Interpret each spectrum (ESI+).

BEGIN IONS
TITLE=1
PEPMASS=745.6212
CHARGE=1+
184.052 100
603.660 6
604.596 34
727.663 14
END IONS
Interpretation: Probably PE-Cer 40:1;O2, C42H85N2O6P, as [M+H]+. (p = 0.82). Retention time: 20.9 min.

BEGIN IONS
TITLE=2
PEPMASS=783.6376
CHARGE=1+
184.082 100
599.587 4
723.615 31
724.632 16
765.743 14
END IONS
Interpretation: Tentative composition C45H88N2O6P+. A better scan would help confirm this. Retention time: 20.8 min.

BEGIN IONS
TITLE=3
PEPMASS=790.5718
146.982 19 C2H5NaO4P+
585.525 18 C39H69O3+
607.508 44
608.511 6
731.500 100 C41H73NaO7P+
732.504 15
790.574 14 precursor
END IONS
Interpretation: C44H82NNaO7P+; most likely C44H82NO7P as [M+Na]+. No structure assigned. Class: Glycerophospholipids. (p = 0.77). Retention time: 19.9 min.

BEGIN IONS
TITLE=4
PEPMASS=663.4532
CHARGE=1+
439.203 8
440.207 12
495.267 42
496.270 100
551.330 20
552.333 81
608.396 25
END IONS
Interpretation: [M+H]+ of C42H63O4P, probably Tris(2,4-di-tert-butylphenyl)phosphate, CC(C)(C)c1ccc(OP(=O)(Oc2ccc(C(C)(C)C)cc2C(C)(C)C)Oc2ccc(C(C)(C)C)cc2C(C)(C)C)c(C(C)(C)C)c1. Retention time: 21.1 min.

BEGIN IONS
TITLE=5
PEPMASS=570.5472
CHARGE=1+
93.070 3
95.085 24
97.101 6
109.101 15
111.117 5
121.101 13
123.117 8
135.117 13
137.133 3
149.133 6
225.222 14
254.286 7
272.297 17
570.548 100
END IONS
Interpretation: By mass alone: 149.133 C11H17+, 137.133 C10H17+, 135.117 C10H15+, 123.117 C9H15+, 121.101 C9H13+, 111.117 C8H15+, 109.101 C8H13+, 97.101 C7H13+, 95.085 C7H11+, 93.070 C7H9+. Retention time: 19.8 min.

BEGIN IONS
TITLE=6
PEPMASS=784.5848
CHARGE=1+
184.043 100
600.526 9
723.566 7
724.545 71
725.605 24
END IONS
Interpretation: Tentative composition C44H83NO8P+. (p = 0.73). Retention time: 20.2 min.

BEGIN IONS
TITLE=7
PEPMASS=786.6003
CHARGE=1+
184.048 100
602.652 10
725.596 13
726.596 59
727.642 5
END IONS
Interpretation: Tentative composition C44H85NO8P+. Much of the strong signal is not assigned to this ion. Retention time: 20.5 min.

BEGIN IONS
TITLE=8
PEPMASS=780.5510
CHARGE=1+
146.982 96 C2H5NaO4P+
184.074 16
465.239 7 C23H39NaO6P+
575.504 50 C37H67O4+
597.486 100
721.479 22 C39H71NaO8P+
780.553 7 precursor
END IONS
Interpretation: C42H80NNaO8P+; most likely C42H80NO8P as [M+Na]+. No structure assigned. Class: Glycerophospholipids. (p = 0.83). Retention time: 19.2 min.

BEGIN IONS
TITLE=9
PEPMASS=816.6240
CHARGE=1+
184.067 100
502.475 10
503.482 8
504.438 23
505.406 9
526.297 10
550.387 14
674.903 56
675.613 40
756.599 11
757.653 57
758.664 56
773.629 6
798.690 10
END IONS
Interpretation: Tentative composition C44H87N3O8P+. Another ion of the same compound would help confirm this. Much of the strong signal is not assigned to this ion. Retention time: 19.2 min.

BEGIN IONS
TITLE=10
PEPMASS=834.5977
146.982 43 C2H5NaO4P+
491.254 3
629.551 24 C41H73O4+
651.533 100
775.526 46 C43H77NaO8P+
834.600 23 precursor
END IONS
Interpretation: Tentative composition C46H86NNaO8P+. Class: Glycerophospholipids. (p = 0.59). Retention time: 21.5 min.

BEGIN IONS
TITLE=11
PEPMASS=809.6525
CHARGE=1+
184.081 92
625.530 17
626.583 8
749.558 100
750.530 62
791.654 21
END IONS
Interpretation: Tentative composition C47H90N2O6P+. A better scan would help confirm this. Much of the strong signal is not assigned to this ion. Retention time: 21.1 min.

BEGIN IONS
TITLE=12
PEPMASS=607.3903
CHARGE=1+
383.141 4
439.204 29 C26H32O4P+
495.266 100 C30H40O4P+
551.330 20 C34H48O4P+
END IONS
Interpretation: C38H56O4P+; most likely C38H55O4P as [M+H]+. No structure assigned. Class: Organic phosphoric acids and derivatives. (p = 0.88). Retention time: 21.1 min.
Ranked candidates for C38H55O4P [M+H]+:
- 16% CC(C)(C)c1ccc(OP(=O)(Oc2ccc(C(C)(C)C)cc2C(C)(C)C)Oc2ccc(C(C)(C)C)cc2C(C)(C)C)cc1 (in silico)
- 4% (2-tert-butylphenyl) bis(2,4-ditert-butylphenyl) phosphate, CC(C)(C)c1ccc(OP(=O)(Oc2ccccc2C(C)(C)C)Oc2ccc(C(C)(C)C)cc2C(C)(C)C)c(C(C)(C)C)c1
- 80% not listed

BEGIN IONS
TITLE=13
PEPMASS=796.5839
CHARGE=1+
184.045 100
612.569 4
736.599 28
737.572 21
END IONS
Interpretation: Tentative composition C45H83NO8P+. A better scan would help confirm this. Retention time: 19.7 min.

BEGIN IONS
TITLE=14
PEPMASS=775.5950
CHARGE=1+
146.982 100
474.298 7 C24H45NO6P+
570.549 52
571.552 3
592.530 75 C37H70NO4+
593.534 6
716.523 22 C39H75NO8P+
775.597 8 precursor
END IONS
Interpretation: Tentative composition C42H84N2O8P+. Class: Glycerophospholipids. A better scan would help confirm this. (p = 0.80). Retention time: 19.3 min.

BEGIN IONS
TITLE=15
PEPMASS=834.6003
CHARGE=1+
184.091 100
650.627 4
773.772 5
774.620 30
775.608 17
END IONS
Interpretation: Tentative composition C48H85NO8P+. Much of the strong signal is not assigned to this ion. Retention time: 20.1 min.

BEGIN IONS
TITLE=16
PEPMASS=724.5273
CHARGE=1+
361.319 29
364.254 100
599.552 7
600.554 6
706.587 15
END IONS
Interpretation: Ion formula C41H75NO7P+; adduct and structure open. Class: Glycerophospholipids. A better scan would help confirm this. (p = 0.98). Retention time: 20.3 min.

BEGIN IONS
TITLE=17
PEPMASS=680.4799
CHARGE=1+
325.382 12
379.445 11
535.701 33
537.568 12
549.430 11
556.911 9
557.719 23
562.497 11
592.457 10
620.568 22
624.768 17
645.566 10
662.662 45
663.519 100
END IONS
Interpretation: Tentative composition C42H67NO4P+. Another ion of the same compound would help confirm this. Much of the strong signal is not assigned to this ion. Retention time: 21.2 min.

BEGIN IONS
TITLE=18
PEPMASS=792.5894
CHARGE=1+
184.053 100
651.586 11 C41H80O3P+
732.539 17
733.560 7
END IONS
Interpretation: Tentative composition C46H83NO7P+. Class: Glycerophospholipids. (p = 0.85). Retention time: 19.5 min.

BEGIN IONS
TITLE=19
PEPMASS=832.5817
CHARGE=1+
146.982 39 C2H5NaO4P+
341.306 7 C21H41O3+
489.238 4 C25H39NaO6P+
627.535 16 C41H71O4+
649.518 100
773.510 16 C43H75NaO8P+
832.584 4 precursor
END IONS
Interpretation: Tentatively the lipid PC 38:4 (C46H84NO8P, [M+Na]+). (p = 0.50). Retention time: 20.8 min.

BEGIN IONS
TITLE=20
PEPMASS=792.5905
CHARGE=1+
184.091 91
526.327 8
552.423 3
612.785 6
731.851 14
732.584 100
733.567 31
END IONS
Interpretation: Tentative composition C46H83NO7P+. A better scan would help confirm this. Much of the strong signal is not assigned to this ion. Retention time: 19.9 min.

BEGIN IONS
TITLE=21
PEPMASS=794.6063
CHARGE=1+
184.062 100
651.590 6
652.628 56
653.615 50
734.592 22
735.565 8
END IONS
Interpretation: Tentative composition C46H85NO7P+. Retention time: 20.7 min.

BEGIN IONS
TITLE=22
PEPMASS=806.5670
146.982 41 C2H5NaO4P+
184.074 4
601.520 23 C39H69O4+
623.502 100
747.494 54 C41H73NaO8P+
806.568 32 precursor
END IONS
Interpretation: Probably PC 36:3, C44H82NO8P, as [M+Na]+. (p = 0.83). Retention time: 19.7 min.

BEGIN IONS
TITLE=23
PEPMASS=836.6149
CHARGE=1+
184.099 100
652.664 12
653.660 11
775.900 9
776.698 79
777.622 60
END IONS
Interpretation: Tentative composition C48H87NO8P+. A better scan would help confirm this. Retention time: 21.3 min.

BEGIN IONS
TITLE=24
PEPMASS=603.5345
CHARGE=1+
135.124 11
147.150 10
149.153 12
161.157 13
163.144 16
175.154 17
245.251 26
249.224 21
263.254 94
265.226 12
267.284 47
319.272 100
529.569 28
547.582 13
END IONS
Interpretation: Tentative composition C39H71O4+. A better scan would help confirm this. Much of the strong signal is not assigned to this ion. Retention time: 21.3 min.

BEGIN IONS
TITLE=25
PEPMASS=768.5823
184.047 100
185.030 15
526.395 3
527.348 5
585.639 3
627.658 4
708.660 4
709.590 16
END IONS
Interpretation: Tentative composition C44H81NO7P+. The selected precursor is its M+2 isotope peak. Retention time: 19.8 min.

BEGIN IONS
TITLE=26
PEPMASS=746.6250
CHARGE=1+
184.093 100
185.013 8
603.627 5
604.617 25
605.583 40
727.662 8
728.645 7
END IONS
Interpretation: Tentative composition C42H86N2O6P+. The selected precursor is its M+1 isotope peak. Retention time: 21.3 min.

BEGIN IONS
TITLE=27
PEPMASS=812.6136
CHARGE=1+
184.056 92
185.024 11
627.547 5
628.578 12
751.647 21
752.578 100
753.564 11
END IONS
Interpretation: Tentative composition C46H87NO8P+. A better scan would help confirm this. Retention time: 20.9 min.

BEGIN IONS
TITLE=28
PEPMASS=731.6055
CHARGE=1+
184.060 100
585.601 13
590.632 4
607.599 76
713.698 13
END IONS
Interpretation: Tentative composition C41H84N2O6P+. A better scan would help confirm this. Retention time: 20.0 min.

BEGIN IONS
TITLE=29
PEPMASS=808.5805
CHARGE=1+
146.982 90 C2H5NaO4P+
184.074 22
465.238 6 C23H39NaO6P+
603.535 46 C39H71O4+
625.517 100
749.510 28 C41H75NaO8P+
808.584 10 precursor
END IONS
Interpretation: C44H84NNaO8P+; most likely C44H84NO8P as [M+Na]+. No structure assigned. Class: Glycerophospholipids. (p = 0.70). Retention time: 21.0 min.

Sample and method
Species: Homo sapiens
MS platform: LTQ Velos ETD
Sample: method: LC-MS/MS lipidomics positive mode; material: blood plasma; clinical group: reference population, no known metabolic disease
Title: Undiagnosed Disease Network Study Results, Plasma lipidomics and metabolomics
